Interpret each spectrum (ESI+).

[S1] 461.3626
Vs > 50 %: m/z 85.1019 [C6H13+], 71.0864 [C5H11+], 149.0236 [C8H5O3+], 57.0708 [C4H9+]
M 5–20 %: m/z 99.1174 [C7H15+], 59.0612
W ≤ 5 %: m/z 86.1051, 141.1643, 150.0270, 167.0350, 321.2084, 91.9335, 72.0900
Annotation?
[M+H]+ of C29H48O4; a weak lead is CC(C)CCCCCCCCOC(=O)c1ccccc1C(=O)OCCCCCCCC(C)C or something close to it. Class: Benzene and substituted derivatives. Confidence 0.51. Observed at 12.7 min.
Ranked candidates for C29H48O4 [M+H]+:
  CC(C)CCCCCCCCOC(=O)c1ccccc1C(=O)OCCCCCCCC(C)C 11%
  1-O-decyl 2-O-undecyl benzene-1,2-dicarboxylate, CCCCCCCCCCCOC(=O)c1ccccc1C(=O)OCCCCCCCCCC 8%
  CC(C)CCCCCCCCCCOC(=O)c1ccccc1C(=O)OCCCCCC(C)C 5%
  1-O-decyl 2-O-(9-methyldecyl) benzene-1,2-dicarboxylate, CCCCCCCCCCOC(=O)c1ccccc1C(=O)OCCCCCCCCC(C)C 4%
  2-O-(8-methylnonyl) 1-O-undecyl benzene-1,2-dicarboxylate, CCCCCCCCCCCOC(=O)c1ccccc1C(=O)OCCCCCCCC(C)C 3%
  not listed 69%

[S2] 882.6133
Vs > 50 %: m/z 184.0738
S 20–50 %: m/z 605.5515 [C39H73O4+]
M 5–20 %: m/z 86.0972, 606.5554, 125.0003 [C2H6O4P+], 95.0862 [C7H11+], 81.0707 [C6H9+], 185.0774, 71.0864 [C5H11+], 69.0707 [C5H9+], 97.1018 [C7H13+]
W ≤ 5 %: m/z 83.0863 [C6H11+], 67.0551 [C5H7+], 109.1017 [C8H13+], 85.1020, 135.1174, 121.1018, 111.1175
Identity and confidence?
Best ion formula, uncertain: C45H89NO13P+. A better scan would help confirm this. Confidence 0.73. Observed at 12.7 min.

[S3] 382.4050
Vs > 50 %: m/z 382.4050 [precursor]
M 5–20 %: m/z 74.0609 [C3H8NO+]
W ≤ 5 %: m/z 57.0708 [C4H9+], 71.0864 [C5H11+], 340.3947 [C23H50N+ (loss of C2H2O)], 81.0706 [C6H9+], 85.1018 [C6H13+], 95.0862 [C7H11+], 56.0506 [C3H6N+], 91.9315, 83.0862
What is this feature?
[M+H]+ of C25H51NO; a weak lead is N-docosyl-N-methylacetamide, CCCCCCCCCCCCCCCCCCCCCCN(C)C(C)=O or something close to it. Class: Carboxylic acids and derivatives. Confidence 0.69. Observed at 12.7 min.
Ranked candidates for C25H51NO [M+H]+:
  N-docosyl-N-methylacetamide, CCCCCCCCCCCCCCCCCCCCCCN(C)C(C)=O 69%
  not listed 31%

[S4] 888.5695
Vs > 50 %: m/z 184.0738
M 5–20 %: m/z 86.0972 [C5H12N+], 830.5237, 125.0003 [C2H6O4P+], 831.5280, 185.0777
W ≤ 5 %: m/z 104.1075
Identity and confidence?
A weak lead: PC 42:9;O2, C50H82NO10P, [M+H]+. A better scan would help confirm this. Confidence 0.68. Observed at 12.7 min.

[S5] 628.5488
Vs > 50 %: m/z 593.5151 [C37H69O5+ (loss of H2O + NH3)], 341.3056 [C21H41O3+], 95.0863 [C7H11+]
S 20–50 %: m/z 81.0707 [C6H9+], 109.1018 [C8H13+], 594.5184, 327.2533 [C19H35O4+], 71.0864 [C5H11+]
M 5–20 %: m/z 67.0551 [C5H7+], 83.0863 [C6H11+], 57.0708 [C4H9+], 69.0708 [C5H9+], 123.1174 [C9H15+], 97.1020 [C7H13+], 85.1019 [C6H13+], 342.3094, 217.1949 [C16H25+], 111.1175 [C8H15+], 137.1326 [C10H17+], 121.1014 [C9H13+], 207.2120 [C15H27+], 235.2063 [C16H27O+], 91.9296
W ≤ 5 %: m/z 65.9470, 151.1487, 135.1174, 73.0293, 55.0551
What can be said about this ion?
Best ion formula, uncertain: C37H74NO6+. Observed at 12.8 min.

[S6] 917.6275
Vs > 50 %: m/z 184.0738
M 5–20 %: m/z 86.0972 [C5H12N+], 125.0003 [C2H6O4P+]
W ≤ 5 %: m/z 185.0773, 917.6282 [precursor], 899.6172, 104.1076, 858.5387
Identity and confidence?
Best ion formula, uncertain: C48H90N2O12P+. A better scan would help confirm this. Confidence 0.82. Observed at 12.8 min.

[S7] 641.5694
Vs > 50 %: m/z 605.5515 [C39H73O4+ (loss of 2 H2O)]
S 20–50 %: m/z 341.3055 [C21H41O3+], 95.0862 [C7H11+], 606.5549, 339.2897 [C21H39O3+], 57.0708 [C4H9+], 81.0707 [C6H9+], 71.0864 [C5H11+], 69.0708 [C5H9+], 83.0864 [C6H11+]
M 5–20 %: m/z 85.1020 [C6H13+], 97.1019 [C7H13+], 109.1017 [C8H13+], 67.0552 [C5H7+], 121.1016 [C9H13+], 123.1175 [C9H15+], 111.1174 [C8H15+], 623.5618 [C39H75O5+ (loss of H2O)], 55.0552 [C4H7+], 91.9291, 342.3089, 265.2535 [C18H33O+]
W ≤ 5 %: m/z 607.5286, 340.2921, 73.0291 [C3H5O2+], 135.1172 [C10H15+], 57.0344, 137.1328
What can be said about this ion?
Best ion formula, uncertain: C39H77O6+. Observed at 12.8 min.

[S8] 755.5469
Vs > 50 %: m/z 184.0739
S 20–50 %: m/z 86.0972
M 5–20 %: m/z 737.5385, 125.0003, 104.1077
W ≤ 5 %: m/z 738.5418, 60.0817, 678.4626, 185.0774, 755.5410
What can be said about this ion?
Neutral losses: H2O to 737.5385. Fragments with one fitting formula: 104.1077 C5H14NO+, 86.0972 C5H12N+. Observed at 12.8 min.

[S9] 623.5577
Vs > 50 %: m/z 605.5524 [C39H73O4+ (loss of H2O)], 341.3059 [C21H41O3+], 339.2901 [C21H39O3+], 57.0708 [C4H9+], 95.0862 [C7H11+], 623.5634 [precursor], 71.0864 [C5H11+], 81.0706 [C6H9+], 83.0863 [C6H11+], 69.0708 [C5H9+]
S 20–50 %: m/z 109.1017 [C8H13+], 97.1019 [C7H13+], 85.1020 [C6H13+], 91.9315, 67.0552 [C5H7+], 606.5540, 123.1173 [C9H15+]
M 5–20 %: m/z 55.0551 [C4H7+], 93.0704 [C7H9+], 327.2546 [C19H35O4+], 121.1017 [C9H13+], 127.1122 [C8H15O+], 97.0653 [C6H9O+], 111.1173 [C8H15+], 79.0550 [C6H7+], 462.3663, 265.2528 [C18H33O+], 107.0864 [C8H11+]
Identity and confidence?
Likely formula C39H74O5 ([M+H]+, ion C39H75O5+). Class: Glycerolipids. Confidence 0.84. Observed at 12.8 min.

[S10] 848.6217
Vs > 50 %: m/z 184.0738, 198.0896 [C6H17NO4P+]
S 20–50 %: m/z 86.0972 [C5H12N+], 139.0159 [C3H8O4P+]
M 5–20 %: m/z 848.6240 [precursor], 125.0003 [C2H6O4P+], 185.0773, 60.0817 [C3H10N+], 59.0613
W ≤ 5 %: m/z 71.0739, 146.9821, 199.0931, 91.9322, 67.0552
What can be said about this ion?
Likely formula C49H86NO8P ([M+H]+, ion C49H87NO8P+). A better scan would help confirm this. Confidence 0.78. Observed at 12.8 min.

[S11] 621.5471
Vs > 50 %: m/z 621.5462 [precursor]
S 20–50 %: m/z 71.0864 [C5H11+], 95.0862 [C7H11+], 57.0708 [C4H9+], 83.0863 [C6H11+], 81.0706 [C6H9+], 97.1018 [C7H13+], 69.0708 [C5H9+]
M 5–20 %: m/z 109.1017 [C8H13+], 99.0812 [C6H11O+], 85.1019 [C6H13+], 67.0551 [C5H7+], 299.2595 [C18H35O3+], 55.0552 [C4H7+], 123.1173 [C9H15+], 91.9289, 59.0612, 127.1122 [C8H15O+], 93.0706 [C7H9+], 104.1076, 327.2545 [C19H35O4+], 461.3665, 107.0864 [C8H11+], 111.1175 [C8H15+]
W ≤ 5 %: m/z 121.1016 [C9H13+], 69.0614, 149.1335 [C11H17+], 137.1326 [C10H17+]
Annotation?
Best ion formula, uncertain: C39H73O5+. Observed at 12.8 min.

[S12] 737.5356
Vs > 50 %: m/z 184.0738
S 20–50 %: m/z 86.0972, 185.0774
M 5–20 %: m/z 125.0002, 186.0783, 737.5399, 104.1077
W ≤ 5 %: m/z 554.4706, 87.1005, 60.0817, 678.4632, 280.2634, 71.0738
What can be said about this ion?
Fragments with one fitting formula: 104.1077 C5H14NO+, 86.0972 C5H12N+. Observed at 12.8 min.

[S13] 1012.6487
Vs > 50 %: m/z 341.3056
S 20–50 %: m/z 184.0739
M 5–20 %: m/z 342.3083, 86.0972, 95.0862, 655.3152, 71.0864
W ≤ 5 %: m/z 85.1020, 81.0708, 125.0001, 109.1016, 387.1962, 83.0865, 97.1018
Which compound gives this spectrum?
Fragments with one fitting formula: 95.0862 C7H11+, 86.0972 C5H12N+, 71.0864 C5H11+. Observed at 12.9 min.

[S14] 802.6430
Vs > 50 %: m/z 184.0738
M 5–20 %: m/z 86.0972 [C5H12N+], 744.5912 [C42H83NO7P+ (loss of C2H6N2)], 125.0003 [C2H6O4P+], 185.0773
W ≤ 5 %: m/z 745.5953, 60.0817
Annotation?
A weak lead: SM 39:3;O3, C44H85N2O7P, [M+NH4]+. Confidence 0.61. Observed at 12.9 min.

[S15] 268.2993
Vs > 50 %: m/z 268.3003 [precursor]
M 5–20 %: m/z 149.0237, 83.0863 [C6H11+ (loss of C12H27N)], 69.0708 [C5H9+ (loss of C13H29N)], 97.1019 [C7H13+ (loss of C11H25N)], 57.0708 [C4H9+], 55.0552 [C4H7+]
W ≤ 5 %: m/z 71.0864 [C5H11+ (loss of C13H27N)], 85.1019 [C6H13+ (loss of C12H25N)], 111.1175 [C8H15+ (loss of C10H23N)], 91.9291, 209.0223, 95.0861 [C7H11+ (loss of C11H27N)], 91.9343
What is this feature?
The ion is C18H38N+. Confidence 1.00. Observed at 12.9 min.

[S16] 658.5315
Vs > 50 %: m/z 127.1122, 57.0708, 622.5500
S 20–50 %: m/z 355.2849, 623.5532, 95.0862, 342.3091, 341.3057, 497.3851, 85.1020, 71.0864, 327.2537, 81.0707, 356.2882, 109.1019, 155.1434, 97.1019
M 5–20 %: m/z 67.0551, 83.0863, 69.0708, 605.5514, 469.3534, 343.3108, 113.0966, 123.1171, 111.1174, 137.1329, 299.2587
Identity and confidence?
Best ion formula, uncertain: C41H70NO5+. Observed at 12.9 min.

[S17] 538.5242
Vs > 50 %: m/z 264.2689 [C18H34N+]
M 5–20 %: m/z 82.0659 [C5H8N+], 520.5098 [C34H66NO2+ (loss of H2O)], 265.2723, 282.2798 [C18H36NO+]
W ≤ 5 %: m/z 236.2378, 538.5186 [precursor], 521.5107, 96.0814, 93.0705, 67.0550, 79.0550, 69.0705, 81.0706, 91.9297
What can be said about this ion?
Likely the lipid Cer 34:1;O2 (C34H67NO3, [M+H]+). Confidence 0.74. Observed at 12.9 min.

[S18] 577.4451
Vs > 50 %: m/z 577.4451 [precursor]
M 5–20 %: m/z 71.0864 [C5H11+], 383.3168, 155.1433 [C10H19O+], 95.0862 [C7H11+], 405.2999 [C23H42NaO4+ (loss of C10H20O2)], 81.0708 [C6H9+], 85.1019 [C6H13+], 386.3255, 57.0709 [C4H9+], 387.3297
W ≤ 5 %: m/z 385.3221, 91.9339, 137.1333 [C10H17+], 384.3223, 67.0550 [C5H7+], 156.1465, 72.0896, 91.9278, 82.0738, 75.0839, 113.0984
What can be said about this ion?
Best ion formula, uncertain: C33H62NaO6+. Observed at 12.9 min.

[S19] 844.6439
Vs > 50 %: m/z 184.0737
M 5–20 %: m/z 86.0972 [C5H12N+], 786.6011 [C44H85NO8P+ (loss of C3H6O)], 125.0002 [C2H6O4P+]
W ≤ 5 %: m/z 787.6068, 185.0773, 60.0817
What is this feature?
Best ion formula, uncertain: C47H91NO9P+. Class: Glycerophospholipids. Confidence 0.65. Observed at 12.9 min.

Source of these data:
Source: Homo sapiens
Instrument: Q-Exactive
Preparation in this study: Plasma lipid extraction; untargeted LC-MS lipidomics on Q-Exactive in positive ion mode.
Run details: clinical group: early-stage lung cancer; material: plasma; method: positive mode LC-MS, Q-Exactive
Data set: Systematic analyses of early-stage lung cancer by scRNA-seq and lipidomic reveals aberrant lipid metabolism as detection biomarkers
